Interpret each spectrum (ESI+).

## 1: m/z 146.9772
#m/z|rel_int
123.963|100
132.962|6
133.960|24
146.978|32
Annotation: Reads as inorganic or metal-containing ion. RT 614 s.

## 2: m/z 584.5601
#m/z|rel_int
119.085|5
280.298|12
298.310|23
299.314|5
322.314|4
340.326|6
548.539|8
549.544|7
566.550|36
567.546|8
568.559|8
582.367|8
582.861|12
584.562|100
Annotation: Neutral losses: H2O to 566.550, 2 H2O to 548.539. Tentative formulas, best first: C36H74NO4+ (score 0.93, explains 48%). Top candidate: [M+H]+ of C36H73NO4. If C36H74NO4+: fragments: 566.550 C36H72NO3+, 548.539 C36H70NO2+, 298.310 C19H40NO+, 280.298 C19H38N+, 119.085 C9H11+. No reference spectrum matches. RT 594 s.

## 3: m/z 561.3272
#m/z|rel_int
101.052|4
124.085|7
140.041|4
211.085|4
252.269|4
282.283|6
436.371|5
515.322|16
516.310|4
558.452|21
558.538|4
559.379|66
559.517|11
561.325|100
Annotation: Neutral losses: CH2O2 to 515.322. Fragments with one fitting formula: 124.085 C6H10N3+. No confident formula. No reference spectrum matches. RT 597 s.

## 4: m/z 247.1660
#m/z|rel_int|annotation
80.944|8|
120.043|8|
124.086|100|C6H10N3+ (loss of C6H9N3)
125.083|11|
134.099|8|
181.903|8|
188.129|7|
189.113|9|C10H13N4+ (loss of C2H6N2)
190.127|8|
230.098|7|
247.162|14|C12H19N6+ (precursor)
Annotation: The ion is C12H19N6+. This scan alone may not settle the call. RT 569 s.

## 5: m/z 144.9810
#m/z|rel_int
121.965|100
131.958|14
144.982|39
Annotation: Reads as inorganic or metal-containing ion. RT 599 s.

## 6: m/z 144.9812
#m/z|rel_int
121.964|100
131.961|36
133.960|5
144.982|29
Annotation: Tentative composition C2H7ClO3P+. This scan alone may not settle the call. Much of the strong signal is not assigned to this ion. RT 620 s.

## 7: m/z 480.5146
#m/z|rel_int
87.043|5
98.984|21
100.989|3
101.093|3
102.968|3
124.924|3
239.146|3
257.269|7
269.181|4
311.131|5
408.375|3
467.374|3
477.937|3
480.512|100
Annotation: Tentative composition C32H66NO+. This scan alone may not settle the call. RT 571 s.

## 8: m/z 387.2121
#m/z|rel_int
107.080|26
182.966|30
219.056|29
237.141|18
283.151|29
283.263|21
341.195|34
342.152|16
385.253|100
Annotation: Neutral losses: C2H7N to 342.152. Fragments with one fitting formula: 107.080 C3H11N2O2+. No confident formula. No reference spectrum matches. RT 589 s.

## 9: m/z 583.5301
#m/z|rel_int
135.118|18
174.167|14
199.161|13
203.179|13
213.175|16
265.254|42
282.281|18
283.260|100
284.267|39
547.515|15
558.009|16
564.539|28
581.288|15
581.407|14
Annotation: The ion is C36H71O5+. This scan alone may not settle the call. Much of the strong signal is not assigned to this ion. RT 574 s.

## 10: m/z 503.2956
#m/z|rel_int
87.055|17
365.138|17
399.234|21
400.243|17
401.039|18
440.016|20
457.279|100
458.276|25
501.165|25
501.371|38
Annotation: Tentative composition C27H44NaO7+. This scan alone may not settle the call. RT 613 s.

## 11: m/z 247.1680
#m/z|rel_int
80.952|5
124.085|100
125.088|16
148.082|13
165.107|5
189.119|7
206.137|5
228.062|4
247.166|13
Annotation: The ion is C16H23O2+. This scan alone may not settle the call. Much of the strong signal is not assigned to this ion. RT 597 s.

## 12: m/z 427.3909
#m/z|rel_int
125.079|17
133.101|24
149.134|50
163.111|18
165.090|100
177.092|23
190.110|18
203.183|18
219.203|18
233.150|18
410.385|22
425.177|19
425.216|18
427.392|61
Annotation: Tentative composition C30H51O+. RT 585 s.

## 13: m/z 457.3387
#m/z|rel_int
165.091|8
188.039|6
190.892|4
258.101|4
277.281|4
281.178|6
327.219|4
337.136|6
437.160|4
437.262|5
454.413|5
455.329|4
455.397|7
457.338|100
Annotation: Tentative composition C28H45N2O3+. This scan alone may not settle the call. RT 574 s.

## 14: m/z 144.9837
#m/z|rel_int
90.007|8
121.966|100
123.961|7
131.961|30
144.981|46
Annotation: Reads as inorganic or metal-containing ion. This scan alone may not settle the call. RT 600 s.

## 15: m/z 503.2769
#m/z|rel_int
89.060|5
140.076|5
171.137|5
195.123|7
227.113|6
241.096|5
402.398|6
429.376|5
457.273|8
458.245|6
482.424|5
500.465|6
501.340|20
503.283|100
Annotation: Fragments with one fitting formula: 171.137 C10H19O2+, 89.060 C4H9O2+. No confident formula. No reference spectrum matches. RT 569 s.

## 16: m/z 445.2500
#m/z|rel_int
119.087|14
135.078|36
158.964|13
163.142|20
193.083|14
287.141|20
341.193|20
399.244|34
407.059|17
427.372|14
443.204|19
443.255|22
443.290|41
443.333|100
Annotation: Neutral losses: CH2O2 to 399.244. Fragments with one fitting formula: 163.142 C7H19N2O2+. No confident formula. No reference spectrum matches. RT 607 s.

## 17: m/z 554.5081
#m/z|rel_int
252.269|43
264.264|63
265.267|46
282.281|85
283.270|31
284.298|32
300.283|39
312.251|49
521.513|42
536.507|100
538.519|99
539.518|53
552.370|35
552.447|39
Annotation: No confident formula. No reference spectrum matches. RT 570 s.

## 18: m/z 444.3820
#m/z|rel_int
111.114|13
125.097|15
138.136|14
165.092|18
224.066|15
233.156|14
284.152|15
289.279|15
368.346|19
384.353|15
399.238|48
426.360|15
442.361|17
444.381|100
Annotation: Tentative composition C29H50NO2+. This scan alone may not settle the call. RT 577 s.

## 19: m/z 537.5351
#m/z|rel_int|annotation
281.295|20|
282.278|100|C18H36NO+
283.280|37|
299.306|37|
300.314|7|
310.310|5|C20H40NO+
537.535|59|C34H69N2O2+ (precursor)
Annotation: C34H69N2O2+; most likely C34H68N2O2 as [M+H]+. No structure assigned. This scan alone may not settle the call. RT 625 s.
Possible structures for C34H68N2O2 [M+H]+ (probability): N-[2-(hexadecanoylamino)ethyl]hexadecanamide, CCCCCCCCCCCCCCCC(=O)NCCNC(=O)CCCCCCCCCCCCCCC (0.45); other (0.55)

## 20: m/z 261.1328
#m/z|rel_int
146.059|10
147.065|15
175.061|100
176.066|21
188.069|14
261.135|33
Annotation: Tentative formulas, best first: C13H17N4O2+ (score 0.09, explains 76%). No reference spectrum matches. RT 570 s.

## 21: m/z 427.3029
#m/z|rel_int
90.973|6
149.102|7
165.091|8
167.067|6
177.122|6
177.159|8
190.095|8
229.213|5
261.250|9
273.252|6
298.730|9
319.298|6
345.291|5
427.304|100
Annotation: Tentative composition C25H39N4O2+. This scan alone may not settle the call. RT 590 s.

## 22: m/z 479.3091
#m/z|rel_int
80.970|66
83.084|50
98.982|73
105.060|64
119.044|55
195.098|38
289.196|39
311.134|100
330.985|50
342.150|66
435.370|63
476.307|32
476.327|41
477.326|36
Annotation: Tentative composition C24H48O7P+. This scan alone may not settle the call. RT 617 s.

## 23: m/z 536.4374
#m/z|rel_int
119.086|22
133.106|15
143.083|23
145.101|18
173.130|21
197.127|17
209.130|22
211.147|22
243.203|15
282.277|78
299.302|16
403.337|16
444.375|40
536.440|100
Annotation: Fragments with one fitting formula: 145.101 C11H13+. No confident formula. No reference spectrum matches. RT 585 s.

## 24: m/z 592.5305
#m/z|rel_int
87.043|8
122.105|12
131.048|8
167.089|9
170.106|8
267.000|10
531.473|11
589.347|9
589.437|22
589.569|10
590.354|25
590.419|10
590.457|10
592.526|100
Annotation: Tentative composition C37H70NO4+. This scan alone may not settle the call. RT 579 s.

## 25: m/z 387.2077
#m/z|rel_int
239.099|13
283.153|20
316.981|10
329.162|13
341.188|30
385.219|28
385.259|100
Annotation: Tentative composition C22H31N2O2S+. This scan alone may not settle the call. RT 627 s.

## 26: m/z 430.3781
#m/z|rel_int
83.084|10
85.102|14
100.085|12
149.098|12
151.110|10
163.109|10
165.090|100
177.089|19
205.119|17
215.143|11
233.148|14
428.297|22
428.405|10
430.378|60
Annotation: Fragments with one fitting formula: 83.084 C6H11+. No confident formula. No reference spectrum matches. RT 580 s.

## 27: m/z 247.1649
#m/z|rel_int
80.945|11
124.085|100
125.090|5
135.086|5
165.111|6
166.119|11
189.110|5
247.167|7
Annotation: The ion is C12H19N6+. This scan alone may not settle the call. Much of the strong signal is not assigned to this ion. RT 592 s.

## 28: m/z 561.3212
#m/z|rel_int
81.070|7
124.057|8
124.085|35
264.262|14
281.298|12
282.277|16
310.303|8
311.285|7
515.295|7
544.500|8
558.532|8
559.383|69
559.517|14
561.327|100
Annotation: Fragments with one fitting formula: 81.070 C6H9+. No confident formula. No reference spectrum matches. RT 571 s.

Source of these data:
Organism or sample type: Homo sapiens
MS platform: maXis
Study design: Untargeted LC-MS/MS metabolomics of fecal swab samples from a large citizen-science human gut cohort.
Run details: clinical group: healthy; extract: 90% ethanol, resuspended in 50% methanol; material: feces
Project: AmericanGut3K dataset
